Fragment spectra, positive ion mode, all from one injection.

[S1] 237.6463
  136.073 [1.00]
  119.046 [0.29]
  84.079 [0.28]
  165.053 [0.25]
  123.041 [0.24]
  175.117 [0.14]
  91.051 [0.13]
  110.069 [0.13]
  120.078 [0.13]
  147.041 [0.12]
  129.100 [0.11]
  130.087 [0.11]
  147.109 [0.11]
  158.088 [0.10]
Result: Unknown. RT = 27 s

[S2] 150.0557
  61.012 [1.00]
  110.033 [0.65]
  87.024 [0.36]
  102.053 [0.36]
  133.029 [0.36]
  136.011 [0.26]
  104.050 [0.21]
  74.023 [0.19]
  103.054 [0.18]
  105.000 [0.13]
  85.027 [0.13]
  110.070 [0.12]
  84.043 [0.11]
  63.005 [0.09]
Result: Tentative composition C8H8NO2+. May be an in-source fragment. Much of the strong signal is not assigned to this ion. RT = 20 s

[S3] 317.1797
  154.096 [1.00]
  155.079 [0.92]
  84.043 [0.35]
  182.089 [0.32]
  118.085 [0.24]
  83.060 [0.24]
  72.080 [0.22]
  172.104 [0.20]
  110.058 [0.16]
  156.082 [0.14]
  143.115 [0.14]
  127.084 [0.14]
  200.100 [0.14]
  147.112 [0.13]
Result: [M+H]+ of C13H24N4O5; a weak lead is Gln-Ala-Val, CC(NC(=O)C(N)CCC(N)=O)C(=O)NC(C(=O)O)C(C)C or something close to it. RT = 26 s.
Annotated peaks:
  72.080 C4H10N+
  83.060 C4H7N2+
  84.043 C4H6NO+
  110.058 C6H8NO+
  118.085 C5H12NO2+
  143.115 C7H15N2O+
  147.112 C6H15N2O2+
  154.096 C7H12N3O+
  155.079 C7H11N2O2+
  182.089 C8H12N3O2+
  200.100 C8H14N3O3+
Chance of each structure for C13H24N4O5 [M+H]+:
  Gln-Ala-Val, CC(NC(=O)C(N)CCC(N)=O)C(=O)NC(C(=O)O)C(C)C: 0.55
  none of these: 0.45

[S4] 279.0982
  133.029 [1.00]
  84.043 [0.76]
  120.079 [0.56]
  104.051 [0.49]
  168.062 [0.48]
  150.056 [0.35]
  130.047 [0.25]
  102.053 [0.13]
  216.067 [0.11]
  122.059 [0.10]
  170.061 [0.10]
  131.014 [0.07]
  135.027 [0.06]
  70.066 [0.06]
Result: Likely gamma-Glutamylmethionine, CSCCC(NC(=O)CCC(N)C(=O)O)C(=O)O (C10H18N2O5S, [M+H]+). Likely class: Carboxylic acids and derivatives. RT = 30 s.
Annotated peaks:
  84.043 C4H6NO+
  102.053 C4H8NO2+
  104.051 C4H10NS+
  122.059 C7H8NO+
  130.047 C5H8NO3+
  131.014 C5H7O2S+
  133.029 C5H9O2S+
  135.027 C4H7O5+
  150.056 C5H12NO2S+
  170.061 C8H12NOS+
  216.067 C9H14NO3S+ (CH5NO2 lost)
Chance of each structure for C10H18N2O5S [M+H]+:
  gamma-Glutamylmethionine, CSCCC(NC(=O)CCC(N)C(=O)O)C(=O)O: 0.78
  none of these: 0.22

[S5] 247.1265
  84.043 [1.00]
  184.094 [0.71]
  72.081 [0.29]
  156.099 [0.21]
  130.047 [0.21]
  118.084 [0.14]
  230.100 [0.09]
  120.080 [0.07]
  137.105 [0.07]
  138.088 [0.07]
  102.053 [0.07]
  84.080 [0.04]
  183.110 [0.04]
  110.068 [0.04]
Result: [M+H]+ of C10H18N2O5; best candidate, uncertain: gamma-glutamylvaline, CC(C)C(NC(=O)CCC(N)C(=O)O)C(=O)O. Likely class: Carboxylic acids and derivatives. RT = 29 s.
Annotated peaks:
  72.081 C4H10N+
  84.043 C4H6NO+
  102.053 C4H8NO2+
  118.084 C5H12NO2+
  130.047 C5H8NO3+
  137.105 C8H13N2+
  156.099 C8H14NO2+ (C2H5NO3 lost)
  184.094 C9H14NO3+ (CH5NO2 lost)
  230.100 C10H16NO5+ (NH3 lost)
Chance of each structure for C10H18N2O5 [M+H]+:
  gamma-glutamylvaline, CC(C)C(NC(=O)CCC(N)C(=O)O)C(=O)O: 0.55
  2-amino-5-[[(1S)-1-carboxybutyl]amino]-5-oxopentanoic acid, CCCC(NC(=O)CCC(N)C(=O)O)C(=O)O: 0.04
  H-glu-val-oh, CC(C)C(NC(=O)C(N)CCC(=O)O)C(=O)O: 0.03
  none of these: 0.38

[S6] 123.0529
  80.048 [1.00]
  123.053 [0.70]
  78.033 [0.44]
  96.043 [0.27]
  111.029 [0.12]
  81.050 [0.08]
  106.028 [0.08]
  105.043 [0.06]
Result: Losses from the precursor: HCN to 96.043. By mass alone: 78.033 C5H4N+. RT = 20 s

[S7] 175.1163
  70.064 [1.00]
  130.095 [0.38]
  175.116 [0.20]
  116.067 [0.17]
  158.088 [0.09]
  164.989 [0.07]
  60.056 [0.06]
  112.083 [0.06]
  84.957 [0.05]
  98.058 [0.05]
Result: By mass alone: 130.095 C5H12N3O+, 70.064 C4H8N+. Possible markers: 70.064 (proline immonium). RT = 13 s

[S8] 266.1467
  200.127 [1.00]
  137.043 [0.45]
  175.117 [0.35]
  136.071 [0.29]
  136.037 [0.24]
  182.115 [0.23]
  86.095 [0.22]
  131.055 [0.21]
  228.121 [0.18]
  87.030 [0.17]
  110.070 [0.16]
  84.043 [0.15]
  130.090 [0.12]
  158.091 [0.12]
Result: By mass alone: 86.095 C5H12N+. Possible markers: 86.095 (leucine or isoleucine immonium). RT = 25 s

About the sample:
Source: Mus musculus
Mass spectrometer: impact
Method: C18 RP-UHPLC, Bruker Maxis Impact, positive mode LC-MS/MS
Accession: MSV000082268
